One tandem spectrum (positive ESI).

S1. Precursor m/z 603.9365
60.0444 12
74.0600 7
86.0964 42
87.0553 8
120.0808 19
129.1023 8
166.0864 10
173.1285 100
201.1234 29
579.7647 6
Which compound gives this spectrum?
Fragments with one fitting formula: 173.1285 C8H17N2O2+, 166.0864 C9H12NO2+, 129.1023 C6H13N2O+, 120.0808 C8H10N+, 87.0553 C3H7N2O+, 86.0964 C5H12N+, 74.0600 C3H8NO+, 60.0444 C2H6NO+. Possible markers: 120.0808 (phenylalanine immonium), 86.0964 (leucine or isoleucine immonium).
